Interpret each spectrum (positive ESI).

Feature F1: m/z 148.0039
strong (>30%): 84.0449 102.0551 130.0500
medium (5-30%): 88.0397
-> Tentative composition C2H7NNaO3S+. Much of the strong signal is not assigned to this ion. The spectrum may be mixed. RT = 1.0 min Collision energy 30.

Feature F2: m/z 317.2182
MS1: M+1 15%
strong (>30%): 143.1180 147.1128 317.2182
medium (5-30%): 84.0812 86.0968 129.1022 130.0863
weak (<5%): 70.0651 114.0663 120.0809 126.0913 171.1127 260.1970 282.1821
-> [M+H]+ of C14H28N4O4; a weak lead is glycylisoleucyllysine, CCC(C)C(NC(=O)CN)C(=O)NC(CCCCN)C(=O)O or something close to it. Likely class: Polypeptides. RT = 1.5 min Collision energy 30.
Structure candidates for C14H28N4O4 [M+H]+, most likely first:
- glycylisoleucyllysine, CCC(C)C(NC(=O)CN)C(=O)NC(CCCCN)C(=O)O, p=9%
- glycylleucyllysine, CC(C)CC(NC(=O)CN)C(=O)NC(CCCCN)C(=O)O, p=4%
- other, p=87%
Peak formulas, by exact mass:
- 70.0651 C4H8N+
- 84.0812 C5H10N+
- 86.0968 C5H12N+
- 114.0663 C4H8N3O+
- 120.0809 C8H10N+
- 126.0913 C7H12NO+
- 129.1022 C6H13N2O+
- 130.0863 C6H12NO2+
- 143.1180 C7H15N2O+
- 147.1128 C6H15N2O2+
- 171.1127 C8H15N2O2+
- 260.1970 C12H26N3O3+ (C2H3NO lost)
- 282.1821 C14H24N3O3+ (H2O + NH3 lost)
- 317.2182 precursor

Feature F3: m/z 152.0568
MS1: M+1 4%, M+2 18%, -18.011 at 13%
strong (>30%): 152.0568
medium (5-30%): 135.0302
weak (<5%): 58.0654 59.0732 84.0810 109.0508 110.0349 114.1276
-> Tentative composition C5H6N5O+. RT = 1.1 min Collision energy 30.
Peak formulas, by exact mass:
- 109.0508 C4H5N4+ (HNCO lost)
- 110.0349 C4H4N3O+ (CH2N2 lost)
- 135.0302 C5H3N4O+ (NH3 lost)
- 152.0568 precursor

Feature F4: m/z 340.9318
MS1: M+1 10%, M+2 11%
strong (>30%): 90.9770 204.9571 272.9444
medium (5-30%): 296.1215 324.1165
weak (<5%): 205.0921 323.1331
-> Likely inorganic or metal-containing ion. RT = 1.0 min Collision energy 30.

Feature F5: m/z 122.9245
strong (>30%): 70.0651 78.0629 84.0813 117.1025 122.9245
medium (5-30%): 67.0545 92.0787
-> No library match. Formula: undetermined. RT = 1.0 min Collision energy 30.

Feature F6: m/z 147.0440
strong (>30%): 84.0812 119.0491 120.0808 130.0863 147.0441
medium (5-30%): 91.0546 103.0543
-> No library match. Formula: undetermined. Losses from the precursor: CO to 119.0491. Low-mass fragments fit 103.0543 C8H7+, 91.0546 C7H7+, 84.0812 C5H10N+. The spectrum may be mixed. RT = 1.5 min Collision energy 30.

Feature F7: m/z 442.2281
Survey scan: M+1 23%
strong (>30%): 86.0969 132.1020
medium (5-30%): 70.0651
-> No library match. Formula: undetermined. Low-mass fragments fit 132.1020 C6H14NO2+, 86.0969 C5H12N+, 70.0651 C4H8N+. RT = 1.7 min Collision energy 30.

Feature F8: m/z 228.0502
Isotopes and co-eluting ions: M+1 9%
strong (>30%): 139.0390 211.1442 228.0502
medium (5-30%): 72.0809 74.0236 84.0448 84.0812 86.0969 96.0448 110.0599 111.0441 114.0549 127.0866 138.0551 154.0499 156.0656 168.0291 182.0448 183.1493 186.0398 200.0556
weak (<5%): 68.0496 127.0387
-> C9H10NO6+; most likely C9H9NO6 as [M+H]+. No structure assigned. RT = 1.9 min Collision energy 30.
Peak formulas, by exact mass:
- 68.0496 C4H6N+
- 74.0236 C2H4NO2+
- 84.0448 C4H6NO+
- 96.0448 C5H6NO+
- 110.0599 C6H8NO+
- 111.0441 C6H7O2+
- 114.0549 C5H8NO2+
- 127.0387 C6H7O3+
- 138.0551 C7H8NO2+ (C2H2O4 lost)
- 139.0390 C7H7O3+ (C2H3NO3 lost)
- 154.0499 C7H8NO3+ (C2H2O3 lost)
- 156.0656 C7H10NO3+ (C2O3 lost)
- 168.0291 C7H6NO4+ (C2H4O2 lost)
- 182.0448 C8H8NO4+ (CH2O2 lost)
- 186.0398 C7H8NO5+ (C2H2O lost)
- 200.0556 C8H10NO5+ (CO lost)
- 228.0502 precursor

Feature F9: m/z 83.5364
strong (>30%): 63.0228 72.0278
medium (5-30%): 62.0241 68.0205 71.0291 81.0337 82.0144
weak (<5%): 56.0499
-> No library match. Formula: undetermined. The spectrum may be mixed. RT = 0.8 min Collision energy 30.

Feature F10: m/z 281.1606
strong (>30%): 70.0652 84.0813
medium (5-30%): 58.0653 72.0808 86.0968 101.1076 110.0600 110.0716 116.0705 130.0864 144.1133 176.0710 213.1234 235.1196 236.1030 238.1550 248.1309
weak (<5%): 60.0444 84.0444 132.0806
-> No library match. Formula candidates: C13H21N4O3+ (score 0.86, explains 97%). If right, neutral C13H20N4O3, [M+H]+. Under C13H21N4O3+: peaks explained: 238.1550 C12H20N3O2+, 236.1030 C11H14N3O3+, 235.1196 C11H15N4O2+, 213.1234 C10H17N2O3+, 176.0710 C10H10NO2+, 144.1133 C6H14N3O+, 132.0806 C9H10N+, 130.0864 C6H12NO2+, 116.0705 C5H10NO2+, 110.0716 C5H8N3+, 110.0600 C6H8NO+, 101.1076 C5H13N2+, 86.0968 C5H12N+, 84.0813 C5H10N+, 84.0444 C4H6NO+, 72.0808 C4H10N+, 70.0652 C4H8N+, 60.0444 C2H6NO+, 58.0653 C3H8N+. The spectrum may be mixed. RT = 1.9 min Collision energy 30.

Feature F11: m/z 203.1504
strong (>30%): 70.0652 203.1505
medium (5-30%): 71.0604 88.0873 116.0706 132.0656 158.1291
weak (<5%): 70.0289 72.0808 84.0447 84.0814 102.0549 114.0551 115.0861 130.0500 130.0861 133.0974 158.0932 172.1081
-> Tentatively Symmetric dimethylarginine, CN=C(NC)NCCCC(N)C(=O)O (C8H18N4O2, [M+H]+). Likely class: Carboxylic acids and derivatives. The spectrum may be mixed. RT = 1.0 min Collision energy 30.
Structure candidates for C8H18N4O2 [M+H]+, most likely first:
- Symmetric dimethylarginine, CN=C(NC)NCCCC(N)C(=O)O, p=52%
- N,N-dimethylarginine, [H]N=C(NCCCC(N)C(=O)O)N(C)C, p=12%
- other, p=36%
Peak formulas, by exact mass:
- 70.0289 C3H4NO+
- 70.0652 C4H8N+
- 71.0604 C3H7N2+
- 72.0808 C4H10N+
- 84.0447 C4H6NO+
- 84.0814 C5H10N+
- 88.0873 C3H10N3+
- 102.0549 C4H8NO2+
- 114.0551 C5H8NO2+ (C3H11N3 lost)
- 115.0861 C5H11N2O+ (C3H8N2O lost)
- 116.0706 C5H10NO2+ (C3H9N3 lost)
- 130.0861 C6H12NO2+ (C2H7N3 lost)
- 133.0974 C5H13N2O2+ (C3H6N2 lost)
- 158.0932 C6H12N3O2+ (C2H7N lost)
- 158.1291 C7H16N3O+ (CH3NO lost)
- 172.1081 C7H14N3O2+ (CH5N lost)
- 203.1505 precursor

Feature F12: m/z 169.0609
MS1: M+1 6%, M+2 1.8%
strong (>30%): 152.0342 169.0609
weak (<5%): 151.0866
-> C7H9N2O3+; most likely C7H8N2O3 as [M+H]+. No structure assigned. RT = 1.8 min Collision energy 30.
Peak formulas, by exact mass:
- 152.0342 C7H6NO3+ (NH3 lost)
- 169.0609 precursor

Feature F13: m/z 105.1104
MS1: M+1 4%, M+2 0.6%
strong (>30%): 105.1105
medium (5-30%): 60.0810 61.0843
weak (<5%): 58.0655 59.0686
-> Composition C5H14NO+; not identified further. What was isolated is the M+1 isotope of that ion. RT = 1.0 min Collision energy 30.

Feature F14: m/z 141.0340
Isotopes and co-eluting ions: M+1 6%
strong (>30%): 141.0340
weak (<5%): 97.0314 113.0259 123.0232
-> Probably not a sample metabolite as such: aluminium adduct ion, AlC2H10O5+. RT = 1.6 min Collision energy 30.

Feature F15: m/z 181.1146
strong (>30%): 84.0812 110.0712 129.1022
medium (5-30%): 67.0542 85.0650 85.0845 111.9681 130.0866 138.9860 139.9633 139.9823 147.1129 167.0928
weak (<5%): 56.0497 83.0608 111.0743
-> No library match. Formula: undetermined. The spectrum may be mixed. RT = 0.8 min Collision energy 30.

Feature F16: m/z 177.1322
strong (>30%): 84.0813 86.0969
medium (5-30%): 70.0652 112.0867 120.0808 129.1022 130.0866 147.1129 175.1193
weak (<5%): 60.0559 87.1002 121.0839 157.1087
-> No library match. Formula: undetermined. RT = 1.9 min Collision energy 30.

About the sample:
Acquired on: Thermo Q Exactive Orbitrap
Preparation in this study: Intestinal contents lysed in acetonitrile/methanol/ammonium bicarbonate, proteins precipitated with methanol, dried and reconstituted; RPLC positive mode on Hypersil Gold C18, Q Exactive HF Orbitrap, 30 min gradient.
Run type: pooled QC
Sample: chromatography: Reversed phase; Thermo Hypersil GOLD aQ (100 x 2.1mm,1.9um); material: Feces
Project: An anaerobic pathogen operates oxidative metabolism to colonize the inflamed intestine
